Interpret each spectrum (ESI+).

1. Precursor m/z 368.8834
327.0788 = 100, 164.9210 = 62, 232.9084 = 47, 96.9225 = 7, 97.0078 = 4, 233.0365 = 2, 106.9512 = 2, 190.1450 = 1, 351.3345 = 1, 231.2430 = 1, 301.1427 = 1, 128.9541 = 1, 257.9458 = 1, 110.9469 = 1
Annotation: Likely inorganic or metal-containing ion. The spectrum may be mixed. RT = 10.0 min Energy setting: 27.5.

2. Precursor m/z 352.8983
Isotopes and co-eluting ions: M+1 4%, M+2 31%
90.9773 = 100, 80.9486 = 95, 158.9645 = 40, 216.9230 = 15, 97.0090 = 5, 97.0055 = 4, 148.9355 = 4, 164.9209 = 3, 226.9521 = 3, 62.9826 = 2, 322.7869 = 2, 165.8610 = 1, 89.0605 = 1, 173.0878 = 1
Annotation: Likely inorganic or metal-containing ion. RT = 10.0 min Energy setting: 27.5.

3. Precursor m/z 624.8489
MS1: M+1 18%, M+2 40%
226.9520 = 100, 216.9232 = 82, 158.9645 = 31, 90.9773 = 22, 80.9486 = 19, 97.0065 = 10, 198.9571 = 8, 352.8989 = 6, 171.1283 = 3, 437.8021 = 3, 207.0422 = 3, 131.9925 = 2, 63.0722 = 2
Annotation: Likely inorganic or metal-containing ion. RT = 10.0 min Energy setting: 27.5.

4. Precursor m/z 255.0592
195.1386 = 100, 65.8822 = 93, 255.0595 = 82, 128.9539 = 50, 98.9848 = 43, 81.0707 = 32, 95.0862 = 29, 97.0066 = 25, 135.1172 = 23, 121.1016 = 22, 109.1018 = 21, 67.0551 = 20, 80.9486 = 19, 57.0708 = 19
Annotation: No formula scored well. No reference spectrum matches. The spectrum may be mixed. RT = 10.1 min Energy setting: 27.5.

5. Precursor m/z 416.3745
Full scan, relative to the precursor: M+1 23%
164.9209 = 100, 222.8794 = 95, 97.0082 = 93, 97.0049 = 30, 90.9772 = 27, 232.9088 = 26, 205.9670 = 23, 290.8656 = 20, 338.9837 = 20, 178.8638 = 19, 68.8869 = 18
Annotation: Best ion formula, uncertain: C24H50NO4+. This scan alone may not settle the call. Some main peaks are unassigned, so the spectrum may be mixed. RT = 10.1 min Energy setting: 27.5.

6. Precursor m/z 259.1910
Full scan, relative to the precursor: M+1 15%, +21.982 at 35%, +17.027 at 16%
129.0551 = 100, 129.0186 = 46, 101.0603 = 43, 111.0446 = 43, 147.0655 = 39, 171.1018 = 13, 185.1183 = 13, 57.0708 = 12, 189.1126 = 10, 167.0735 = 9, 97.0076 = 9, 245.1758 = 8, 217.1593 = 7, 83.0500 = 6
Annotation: Ion C14H27O4+, likely [M+H]+ of C14H26O4; structure open. RT = 10.1 min Energy setting: 27.5.
Possible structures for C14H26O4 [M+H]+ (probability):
  Diisobutyl adipate, CC(C)COC(=O)CCCCC(=O)OCC(C)C, p=0.30
  dibutyladipate, CCCCOC(=O)CCCCC(=O)OCCCC, p=0.21
  something else, p=0.49
Peak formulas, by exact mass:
  m/z 57.0708 C4H9+
  m/z 83.0500 C5H7O+
  m/z 101.0603 C5H9O2+
  m/z 111.0446 C6H7O2+
  m/z 129.0551 C6H9O3+
  m/z 147.0655 C6H11O4+
  m/z 171.1018 C9H15O3+
  m/z 185.1183 C10H17O3+
  m/z 189.1126 C9H17O4+
  m/z 245.1758 C13H25O4+

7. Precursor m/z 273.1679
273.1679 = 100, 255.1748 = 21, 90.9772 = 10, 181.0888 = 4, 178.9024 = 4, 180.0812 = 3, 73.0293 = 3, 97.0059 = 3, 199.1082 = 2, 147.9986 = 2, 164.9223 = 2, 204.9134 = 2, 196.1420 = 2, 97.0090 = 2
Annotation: Ion formula C12H26NaO5+; adduct and structure open. Another ion of the same compound would help confirm this. The spectrum may be mixed. RT = 10.1 min Energy setting: 27.5.

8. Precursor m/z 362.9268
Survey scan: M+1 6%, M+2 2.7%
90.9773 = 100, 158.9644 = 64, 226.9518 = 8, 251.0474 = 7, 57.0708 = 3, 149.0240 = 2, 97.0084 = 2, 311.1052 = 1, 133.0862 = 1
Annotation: Probably not a sample metabolite as such: salt cluster ion, C5H5O10Na6+. RT = 10.1 min Energy setting: 27.5.

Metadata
Organism: Homo sapiens
Mass spectrometer: Thermo Q Exactive Orbitrap
This injection: treatment: adipogenic differentiation cocktail; time: day 0; extract: hexane phase; method: hexane phase; reversed phase C18; positive mode; material: Adipocyte spheroids; strain: TERT-hWA
Dataset: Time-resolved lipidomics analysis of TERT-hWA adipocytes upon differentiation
